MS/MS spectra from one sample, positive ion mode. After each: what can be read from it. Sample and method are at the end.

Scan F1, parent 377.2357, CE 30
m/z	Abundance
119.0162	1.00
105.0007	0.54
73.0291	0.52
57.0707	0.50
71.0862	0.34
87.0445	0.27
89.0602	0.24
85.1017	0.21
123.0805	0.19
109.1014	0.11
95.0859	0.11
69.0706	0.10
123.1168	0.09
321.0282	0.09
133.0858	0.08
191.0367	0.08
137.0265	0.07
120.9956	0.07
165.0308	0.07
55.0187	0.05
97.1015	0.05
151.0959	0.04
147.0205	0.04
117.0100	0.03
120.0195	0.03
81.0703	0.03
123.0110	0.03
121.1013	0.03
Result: Ion C19H37O5S+, likely [M+H]+ of C19H36O5S; structure open. Likely class: Carboxylic acids and derivatives. The spectrum may be mixed. tR 8.5 min.
Assigned peaks: 191.0367 C7H11O4S+ | 151.0959 C6H15O4+ | 137.0265 C4H9O3S+ | 123.0805 C8H11O+ | 120.9956 C3H5O3S+ | 119.0162 C4H7O2S+ | 109.1014 C8H13+ | 105.0007 C3H5O2S+ | 97.1015 C7H13+ | 95.0859 C7H11+ | 87.0445 C4H7O2+ | 85.1017 C6H13+ | 73.0291 C3H5O2+ | 71.0862 C5H11+ | 69.0706 C5H9+ | 57.0707 C4H9+ | 55.0187 C3H3O+

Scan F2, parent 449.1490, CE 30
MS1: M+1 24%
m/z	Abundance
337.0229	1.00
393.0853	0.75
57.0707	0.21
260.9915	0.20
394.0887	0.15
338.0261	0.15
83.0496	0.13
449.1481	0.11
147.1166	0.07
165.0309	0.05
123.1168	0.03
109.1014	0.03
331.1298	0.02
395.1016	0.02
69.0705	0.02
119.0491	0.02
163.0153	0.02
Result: Ion formula probably C19H31O8P2+. tR 8.5 min.

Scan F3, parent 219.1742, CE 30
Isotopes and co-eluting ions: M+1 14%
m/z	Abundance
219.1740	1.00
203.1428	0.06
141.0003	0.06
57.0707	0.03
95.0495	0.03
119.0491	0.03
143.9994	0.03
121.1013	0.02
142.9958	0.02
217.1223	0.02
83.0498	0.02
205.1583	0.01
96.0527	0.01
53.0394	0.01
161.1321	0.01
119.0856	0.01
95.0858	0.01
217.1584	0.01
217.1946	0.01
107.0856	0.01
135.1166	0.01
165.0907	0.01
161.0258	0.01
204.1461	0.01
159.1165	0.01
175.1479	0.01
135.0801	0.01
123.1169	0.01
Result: Ion formula probably C15H23O+. tR 8.3 min.
Assigned peaks: 219.1740 precursor | 205.1583 C14H21O+ (loss of CH2) | 203.1428 C14H19O+ (loss of CH4) | 175.1479 C13H19+ (loss of C2H4O) | 161.1321 C12H17+ (loss of C3H6O) | 159.1165 C12H15+ (loss of C3H8O) | 135.1166 C10H15+ (loss of C5H8O) | 135.0801 C9H11O+ (loss of C6H12) | 121.1013 C9H13+ (loss of C6H10O) | 119.0856 C9H11+ | 119.0491 C8H7O+ | 107.0856 C8H11+ | 95.0858 C7H11+ | 95.0495 C6H7O+ | 83.0498 C5H7O+ | 57.0707 C4H9+ | 53.0394 C4H5+

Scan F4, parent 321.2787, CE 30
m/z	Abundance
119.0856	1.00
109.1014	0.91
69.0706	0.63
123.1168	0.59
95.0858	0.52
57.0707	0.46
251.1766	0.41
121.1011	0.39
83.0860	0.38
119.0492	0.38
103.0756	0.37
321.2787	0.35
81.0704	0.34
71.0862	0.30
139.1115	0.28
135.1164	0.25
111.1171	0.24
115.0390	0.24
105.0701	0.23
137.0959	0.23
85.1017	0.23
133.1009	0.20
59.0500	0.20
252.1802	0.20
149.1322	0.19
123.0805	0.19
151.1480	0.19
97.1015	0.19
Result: Ion C21H37O2+, likely [M+H]+ of C21H36O2; structure open. The spectrum may be mixed. tR 8.5 min.
Assigned peaks: 321.2787 precursor | 151.1480 C11H19+ | 149.1322 C11H17+ | 139.1115 C9H15O+ | 137.0959 C9H13O+ | 135.1164 C10H15+ | 133.1009 C10H13+ | 123.0805 C8H11O+ | 121.1011 C9H13+ | 119.0856 C9H11+ | 119.0492 C8H7O+ | 111.1171 C8H15+ | 109.1014 C8H13+ | 105.0701 C8H9+ | 103.0756 C5H11O2+ | 97.1015 C7H13+ | 95.0858 C7H11+ | 85.1017 C6H13+ | 83.0860 C6H11+ | 81.0704 C6H9+ | 71.0862 C5H11+ | 69.0706 C5H9+ | 59.0500 C3H7O+ | 57.0707 C4H9+

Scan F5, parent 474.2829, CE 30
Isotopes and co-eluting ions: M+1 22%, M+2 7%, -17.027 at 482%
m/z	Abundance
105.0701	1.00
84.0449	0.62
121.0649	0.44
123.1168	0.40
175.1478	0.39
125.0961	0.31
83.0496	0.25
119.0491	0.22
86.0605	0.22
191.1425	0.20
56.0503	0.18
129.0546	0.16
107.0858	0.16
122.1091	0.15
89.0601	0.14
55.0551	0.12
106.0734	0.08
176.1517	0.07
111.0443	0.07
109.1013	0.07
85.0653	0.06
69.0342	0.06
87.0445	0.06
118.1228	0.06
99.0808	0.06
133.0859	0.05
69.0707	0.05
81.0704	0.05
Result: Low-mass fragments fit 133.0859 C6H13O3+, 129.0546 C6H9O3+, 125.0961 C8H13O+, 121.0649 C8H9O+, 118.1228 C6H16NO+, 111.0443 C6H7O2+, 109.1013 C8H13+, 107.0858 C8H11+, 105.0701 C8H9+, 99.0808 C6H11O+, 89.0601 C4H9O2+, 87.0445 C4H7O2+, 86.0605 C4H8NO+, 85.0653 C5H9O+, 84.0449 C4H6NO+, 83.0496 C5H7O+, 81.0704 C6H9+, 69.0342 C4H5O+. Possible markers: 84.0449 (glutamate or glutamine fragment). tR 8.4 min.

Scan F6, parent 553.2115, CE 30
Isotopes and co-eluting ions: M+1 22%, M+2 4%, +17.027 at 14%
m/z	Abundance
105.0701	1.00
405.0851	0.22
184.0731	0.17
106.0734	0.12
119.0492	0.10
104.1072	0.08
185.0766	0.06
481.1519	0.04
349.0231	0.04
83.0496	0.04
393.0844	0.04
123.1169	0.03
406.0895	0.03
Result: Low-mass fragments fit 105.0701 C8H9+, 104.1072 C5H14NO+. Candidate ion formulas, none certain: C28H33N4O6S+ (93% of fragment height). tR 8.5 min.

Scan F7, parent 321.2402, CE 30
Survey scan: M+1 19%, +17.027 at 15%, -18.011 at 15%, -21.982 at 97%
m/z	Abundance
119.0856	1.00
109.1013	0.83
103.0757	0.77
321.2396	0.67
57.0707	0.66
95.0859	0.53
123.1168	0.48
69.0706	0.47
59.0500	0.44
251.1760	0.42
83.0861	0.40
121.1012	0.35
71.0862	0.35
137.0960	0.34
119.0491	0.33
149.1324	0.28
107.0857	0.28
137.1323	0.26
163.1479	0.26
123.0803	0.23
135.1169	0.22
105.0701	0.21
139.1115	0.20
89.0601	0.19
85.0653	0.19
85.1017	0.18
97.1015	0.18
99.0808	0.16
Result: Ion C18H34NaO3+, likely [M+Na]+ of C18H34O3; structure open. tR 8.5 min.
Assigned peaks: 321.2396 precursor | 163.1479 C12H19+ | 149.1324 C11H17+ | 139.1115 C9H15O+ | 137.1323 C10H17+ | 137.0960 C9H13O+ | 135.1169 C10H15+ | 123.0803 C8H11O+ | 121.1012 C9H13+ | 119.0856 C9H11+ | 109.1013 C8H13+ | 107.0857 C8H11+ | 105.0701 C8H9+ | 103.0757 C5H11O2+ | 99.0808 C6H11O+ | 97.1015 C7H13+ | 95.0859 C7H11+ | 85.1017 C6H13+ | 85.0653 C5H9O+ | 83.0861 C6H11+ | 71.0862 C5H11+ | 69.0706 C5H9+ | 59.0500 C3H7O+ | 57.0707 C4H9+
Chance of each structure for C18H34O3 [M+Na]+: FA 18:1+1O, CCCCCCCCC1OC1CCCCCCCC(=O)O, p=9% | 12-Oxooctadecanoic acid, CCCCCCC(=O)CCCCCCCCCCC(=O)O, p=4% | something else, p=87%

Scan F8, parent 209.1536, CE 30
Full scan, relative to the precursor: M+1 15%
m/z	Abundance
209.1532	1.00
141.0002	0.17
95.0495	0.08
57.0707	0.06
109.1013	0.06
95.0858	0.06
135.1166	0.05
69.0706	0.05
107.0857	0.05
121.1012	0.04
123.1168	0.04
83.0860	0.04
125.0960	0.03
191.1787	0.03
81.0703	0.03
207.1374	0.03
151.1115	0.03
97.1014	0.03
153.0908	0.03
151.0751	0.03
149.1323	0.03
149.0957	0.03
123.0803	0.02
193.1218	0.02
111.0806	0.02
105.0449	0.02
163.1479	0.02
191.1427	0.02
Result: Ion C13H21O2+, likely [M+H]+ of C13H20O2; structure open. tR 8.5 min.
Assigned peaks: 209.1532 precursor | 193.1218 C12H17O2+ (loss of CH4) | 191.1427 C13H19O+ (loss of H2O) | 163.1479 C12H19+ (loss of CH2O2) | 153.0908 C9H13O2+ (loss of C4H8) | 151.1115 C10H15O+ (loss of C3H6O) | 151.0751 C9H11O2+ (loss of C4H10) | 149.1323 C11H17+ (loss of C2H4O2) | 149.0957 C10H13O+ (loss of C3H8O) | 135.1166 C10H15+ (loss of C3H6O2) | 125.0960 C8H13O+ (loss of C5H8O) | 123.0803 C8H11O+ (loss of C5H10O) | 121.1012 C9H13+ (loss of C4H8O2) | 111.0806 C7H11O+ (loss of C6H10O) | 109.1013 C8H13+ | 107.0857 C8H11+ | 97.1014 C7H13+ | 95.0858 C7H11+ | 95.0495 C6H7O+ | 83.0860 C6H11+ | 81.0703 C6H9+ | 69.0706 C5H9+ | 57.0707 C4H9+

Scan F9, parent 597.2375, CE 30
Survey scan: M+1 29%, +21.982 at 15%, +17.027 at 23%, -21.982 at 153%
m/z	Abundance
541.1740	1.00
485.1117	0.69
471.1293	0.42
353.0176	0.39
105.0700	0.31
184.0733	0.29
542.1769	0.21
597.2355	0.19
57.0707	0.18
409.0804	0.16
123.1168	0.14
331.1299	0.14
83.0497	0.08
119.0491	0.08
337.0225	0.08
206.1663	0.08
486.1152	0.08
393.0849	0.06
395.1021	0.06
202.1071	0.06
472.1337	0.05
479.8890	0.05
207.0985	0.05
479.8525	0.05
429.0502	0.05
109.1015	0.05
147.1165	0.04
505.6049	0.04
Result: Low-mass fragments fit 105.0700 C8H9+, 83.0497 C5H7O+. tR 8.5 min.

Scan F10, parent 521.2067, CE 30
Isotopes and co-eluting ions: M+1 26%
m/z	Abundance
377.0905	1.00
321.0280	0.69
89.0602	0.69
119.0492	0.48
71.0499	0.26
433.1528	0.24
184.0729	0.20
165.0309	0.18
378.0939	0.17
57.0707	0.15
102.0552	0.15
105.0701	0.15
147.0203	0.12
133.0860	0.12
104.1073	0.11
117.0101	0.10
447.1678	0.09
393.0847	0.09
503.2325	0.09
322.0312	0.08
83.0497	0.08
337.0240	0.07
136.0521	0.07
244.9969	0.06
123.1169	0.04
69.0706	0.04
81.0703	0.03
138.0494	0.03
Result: Low-mass fragments fit 133.0860 C6H13O3+, 105.0701 C8H9+, 104.1073 C5H14NO+, 102.0552 C4H8NO2+, 89.0602 C4H9O2+, 83.0497 C5H7O+, 71.0499 C4H7O+. Possible markers: 89.0602 (polyethylene glycol unit). tR 8.5 min.

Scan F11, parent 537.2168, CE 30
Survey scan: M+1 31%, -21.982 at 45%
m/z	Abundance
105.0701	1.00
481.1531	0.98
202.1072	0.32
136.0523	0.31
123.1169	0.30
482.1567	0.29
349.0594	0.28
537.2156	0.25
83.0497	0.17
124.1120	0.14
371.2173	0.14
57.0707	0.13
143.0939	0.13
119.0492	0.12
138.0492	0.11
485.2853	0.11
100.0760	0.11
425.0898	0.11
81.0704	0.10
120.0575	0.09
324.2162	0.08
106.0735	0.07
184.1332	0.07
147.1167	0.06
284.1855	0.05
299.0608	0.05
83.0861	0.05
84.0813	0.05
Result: Low-mass fragments fit 147.1167 C11H15+, 124.1120 C8H14N+, 105.0701 C8H9+, 100.0760 C5H10NO+, 83.0861 C6H11+, 83.0497 C5H7O+, 81.0704 C6H9+. tR 8.4 min.

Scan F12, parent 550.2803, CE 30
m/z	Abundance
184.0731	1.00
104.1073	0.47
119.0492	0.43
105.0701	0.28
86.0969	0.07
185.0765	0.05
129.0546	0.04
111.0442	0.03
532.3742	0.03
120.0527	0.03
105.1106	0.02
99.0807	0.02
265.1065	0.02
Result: Low-mass fragments fit 105.0701 C8H9+, 104.1073 C5H14NO+, 86.0969 C5H12N+. Possible markers: 104.1073 (choline). The spectrum may be mixed. tR 8.4 min.

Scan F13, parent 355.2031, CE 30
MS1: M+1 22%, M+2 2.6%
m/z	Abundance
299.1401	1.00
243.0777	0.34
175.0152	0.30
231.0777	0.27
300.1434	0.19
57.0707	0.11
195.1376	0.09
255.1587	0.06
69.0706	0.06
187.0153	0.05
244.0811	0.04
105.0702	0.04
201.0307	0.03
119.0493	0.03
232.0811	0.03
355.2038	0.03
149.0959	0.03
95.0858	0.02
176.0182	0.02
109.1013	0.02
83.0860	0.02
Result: Losses from the precursor: C4H8 to 299.1401. Low-mass fragments fit 69.0706 C5H9+. Candidate ion formulas, none certain: C19H32O4P+ (76% of fragment height). tR 8.5 min.

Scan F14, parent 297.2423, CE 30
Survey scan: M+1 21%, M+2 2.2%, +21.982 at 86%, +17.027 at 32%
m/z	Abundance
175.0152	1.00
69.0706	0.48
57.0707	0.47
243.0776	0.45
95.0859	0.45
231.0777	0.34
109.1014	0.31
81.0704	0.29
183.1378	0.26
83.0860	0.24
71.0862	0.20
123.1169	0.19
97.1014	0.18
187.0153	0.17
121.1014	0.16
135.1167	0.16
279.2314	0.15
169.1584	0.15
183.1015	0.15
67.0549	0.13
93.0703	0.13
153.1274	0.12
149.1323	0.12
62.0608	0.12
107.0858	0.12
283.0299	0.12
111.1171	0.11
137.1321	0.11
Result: The ion is C18H33O3+. tR 8.4 min.
Assigned peaks: 279.2314 C18H31O2+ (loss of H2O) | 183.1378 C11H19O2+ | 183.1015 C10H15O3+ | 169.1584 C11H21O+ | 153.1274 C10H17O+ | 149.1323 C11H17+ | 137.1321 C10H17+ | 135.1167 C10H15+ | 121.1014 C9H13+ | 111.1171 C8H15+ | 109.1014 C8H13+ | 107.0858 C8H11+ | 97.1014 C7H13+ | 95.0859 C7H11+ | 93.0703 C7H9+ | 83.0860 C6H11+ | 81.0704 C6H9+ | 71.0862 C5H11+ | 69.0706 C5H9+ | 67.0549 C5H7+ | 57.0707 C4H9+

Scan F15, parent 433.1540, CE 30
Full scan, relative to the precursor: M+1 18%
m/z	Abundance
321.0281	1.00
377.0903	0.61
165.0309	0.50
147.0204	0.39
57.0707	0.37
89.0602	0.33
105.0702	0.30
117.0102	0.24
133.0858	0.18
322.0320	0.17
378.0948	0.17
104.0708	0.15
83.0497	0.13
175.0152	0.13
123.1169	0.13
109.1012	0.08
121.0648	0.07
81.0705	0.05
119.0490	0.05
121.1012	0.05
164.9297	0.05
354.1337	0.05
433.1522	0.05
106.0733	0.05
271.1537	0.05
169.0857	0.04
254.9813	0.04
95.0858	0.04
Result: Low-mass fragments fit 133.0858 C6H13O3+, 121.1012 C9H13+, 121.0648 C8H9O+, 109.1012 C8H13+, 105.0702 C8H9+, 104.0708 C4H10NO2+, 89.0602 C4H9O2+, 83.0497 C5H7O+, 81.0705 C6H9+. Possible markers: 133.0858 (polyethylene glycol unit), 89.0602 (polyethylene glycol unit). tR 8.5 min.

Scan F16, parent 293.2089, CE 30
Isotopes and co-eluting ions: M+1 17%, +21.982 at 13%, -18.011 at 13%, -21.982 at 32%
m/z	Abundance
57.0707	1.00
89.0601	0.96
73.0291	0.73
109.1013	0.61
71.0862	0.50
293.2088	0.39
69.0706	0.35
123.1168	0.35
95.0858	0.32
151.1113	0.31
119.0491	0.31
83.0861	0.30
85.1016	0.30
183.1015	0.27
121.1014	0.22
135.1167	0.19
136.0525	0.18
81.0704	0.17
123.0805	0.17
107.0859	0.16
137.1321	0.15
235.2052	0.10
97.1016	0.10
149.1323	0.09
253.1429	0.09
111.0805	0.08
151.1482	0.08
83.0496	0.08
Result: Low-mass fragments fit 151.1482 C11H19+, 137.1321 C10H17+, 111.0805 C7H11O+, 109.1013 C8H13+, 97.1016 C7H13+, 95.0858 C7H11+, 89.0601 C4H9O2+, 85.1016 C6H13+, 83.0861 C6H11+, 83.0496 C5H7O+, 81.0704 C6H9+, 73.0291 C3H5O2+, 71.0862 C5H11+, 69.0706 C5H9+. Possible markers: 89.0601 (polyethylene glycol unit). tR 8.4 min.

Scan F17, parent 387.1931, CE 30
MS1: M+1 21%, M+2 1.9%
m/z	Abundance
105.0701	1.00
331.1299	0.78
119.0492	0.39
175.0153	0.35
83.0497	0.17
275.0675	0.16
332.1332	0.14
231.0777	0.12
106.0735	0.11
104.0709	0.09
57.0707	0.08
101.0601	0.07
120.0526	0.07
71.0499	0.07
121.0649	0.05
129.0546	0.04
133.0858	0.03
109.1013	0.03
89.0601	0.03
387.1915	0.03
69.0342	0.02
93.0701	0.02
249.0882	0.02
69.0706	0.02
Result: Low-mass fragments fit 121.0649 C8H9O+, 105.0701 C8H9+, 104.0709 C4H10NO2+, 101.0601 C5H9O2+, 83.0497 C5H7O+, 71.0499 C4H7O+. Candidate ion formulas, none certain: C24H28NaO3+ (79% of fragment height). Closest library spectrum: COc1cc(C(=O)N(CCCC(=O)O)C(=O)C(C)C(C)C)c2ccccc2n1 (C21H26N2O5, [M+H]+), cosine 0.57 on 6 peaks; too weak to name it. tR 8.3 min.

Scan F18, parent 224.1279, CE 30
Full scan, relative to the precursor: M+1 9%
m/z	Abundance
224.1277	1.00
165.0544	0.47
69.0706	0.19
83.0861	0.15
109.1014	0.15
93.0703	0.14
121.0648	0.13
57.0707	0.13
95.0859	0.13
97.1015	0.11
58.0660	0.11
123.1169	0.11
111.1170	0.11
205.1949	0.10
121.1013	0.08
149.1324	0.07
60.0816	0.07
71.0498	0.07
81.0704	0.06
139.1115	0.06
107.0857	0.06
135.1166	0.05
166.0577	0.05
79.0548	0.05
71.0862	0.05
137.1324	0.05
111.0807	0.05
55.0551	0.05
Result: Ion formula probably C12H18NO3+. tR 8.4 min.
Assigned peaks: 224.1277 precursor | 165.0544 C9H9O3+ (loss of C3H9N) | 149.1324 C11H17+ (loss of CHNO3) | 139.1115 C9H15O+ (loss of C3H3NO2) | 137.1324 C10H17+ (loss of C2HNO3) | 135.1166 C10H15+ (loss of C2H3NO3) | 121.1013 C9H13+ | 121.0648 C8H9O+ | 111.1170 C8H15+ | 111.0807 C7H11O+ | 109.1014 C8H13+ | 107.0857 C8H11+ | 97.1015 C7H13+ | 95.0859 C7H11+ | 93.0703 C7H9+ | 83.0861 C6H11+ | 81.0704 C6H9+ | 79.0548 C6H7+ | 71.0862 C5H11+ | 71.0498 C4H7O+ | 69.0706 C5H9+ | 60.0816 C3H10N+ | 58.0660 C3H8N+ | 57.0707 C4H9+ | 55.0551 C4H7+

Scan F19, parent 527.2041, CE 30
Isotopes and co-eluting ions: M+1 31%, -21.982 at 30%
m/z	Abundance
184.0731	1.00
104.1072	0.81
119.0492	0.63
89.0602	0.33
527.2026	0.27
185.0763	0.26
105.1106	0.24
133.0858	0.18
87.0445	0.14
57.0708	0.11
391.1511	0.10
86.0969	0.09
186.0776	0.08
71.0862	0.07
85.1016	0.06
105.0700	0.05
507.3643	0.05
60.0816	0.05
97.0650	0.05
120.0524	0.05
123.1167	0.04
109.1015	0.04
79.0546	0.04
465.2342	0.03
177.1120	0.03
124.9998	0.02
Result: Low-mass fragments fit 133.0858 C6H13O3+, 105.0700 C8H9+, 104.1072 C5H14NO+, 89.0602 C4H9O2+, 87.0445 C4H7O2+, 86.0969 C5H12N+, 85.1016 C6H13+, 71.0862 C5H11+. Possible markers: 133.0858 (polyethylene glycol unit), 104.1072 (choline), 89.0602 (polyethylene glycol unit). tR 8.4 min.

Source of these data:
Organism: Cricetulus griseus
Acquired on: Thermo Q Exactive Orbitrap
Run details: extract: acidified chloroform/methanol (1:2); material: Golgi membrane from CHO cells; chromatography: Reversed phase; ACQUITY BEH C8 column (2.1 × 100 mm, 1.7 µm); Golgi membrane sample
Project: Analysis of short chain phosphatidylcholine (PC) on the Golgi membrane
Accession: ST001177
